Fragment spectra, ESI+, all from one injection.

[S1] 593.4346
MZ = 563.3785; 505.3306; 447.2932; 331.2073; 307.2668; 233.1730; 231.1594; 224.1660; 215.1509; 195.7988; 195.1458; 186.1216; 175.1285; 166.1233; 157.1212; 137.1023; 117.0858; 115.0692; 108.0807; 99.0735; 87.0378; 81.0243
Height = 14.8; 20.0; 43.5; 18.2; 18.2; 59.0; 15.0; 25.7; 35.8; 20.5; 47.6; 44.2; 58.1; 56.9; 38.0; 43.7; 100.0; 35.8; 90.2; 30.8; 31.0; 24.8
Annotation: By mass alone: 166.1233 C10H16NO+, 108.0807 C7H10N+. RT = 6.9 min

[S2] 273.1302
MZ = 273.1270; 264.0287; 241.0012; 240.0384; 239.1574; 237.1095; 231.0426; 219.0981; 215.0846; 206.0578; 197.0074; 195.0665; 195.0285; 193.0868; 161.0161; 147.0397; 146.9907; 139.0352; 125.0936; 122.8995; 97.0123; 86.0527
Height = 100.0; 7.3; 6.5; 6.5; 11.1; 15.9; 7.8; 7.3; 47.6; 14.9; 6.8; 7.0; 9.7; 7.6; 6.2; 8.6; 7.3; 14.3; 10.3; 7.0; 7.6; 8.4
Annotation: Mass differences fit 2 H2O to 237.1095, 3 H2O to 219.0981. RT = 2.0 min

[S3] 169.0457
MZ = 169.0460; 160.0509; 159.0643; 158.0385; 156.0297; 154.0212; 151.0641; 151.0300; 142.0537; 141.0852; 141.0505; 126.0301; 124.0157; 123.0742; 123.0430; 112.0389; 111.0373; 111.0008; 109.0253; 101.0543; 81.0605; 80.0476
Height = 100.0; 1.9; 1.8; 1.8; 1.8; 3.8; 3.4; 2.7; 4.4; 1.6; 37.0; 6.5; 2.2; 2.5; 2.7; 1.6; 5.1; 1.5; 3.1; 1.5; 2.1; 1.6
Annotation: Ion formula probably C6H10NaO4+. This scan alone may not settle the call. Confidence 0.69. RT = 2.1 min.
Peak formulas, by exact mass: 109.0253 C4H6NaO2+ (loss of C2H4O2) | 141.0505 C5H10NaO3+ (loss of CO) | 169.0460 precursor

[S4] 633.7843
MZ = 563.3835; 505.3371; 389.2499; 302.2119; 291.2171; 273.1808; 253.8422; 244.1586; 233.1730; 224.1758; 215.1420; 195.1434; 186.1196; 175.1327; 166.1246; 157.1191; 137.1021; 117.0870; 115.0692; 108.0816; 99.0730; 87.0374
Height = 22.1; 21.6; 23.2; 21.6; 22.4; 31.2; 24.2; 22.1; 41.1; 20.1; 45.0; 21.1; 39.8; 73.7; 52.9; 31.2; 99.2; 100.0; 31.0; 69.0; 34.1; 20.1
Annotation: By mass alone: 108.0816 C7H10N+. RT = 7.3 min

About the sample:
Sample origin: Homo sapiens
Instrument: maXis
Run details: clinical group: healthy; material: skin
Data set: DrugMetabolism
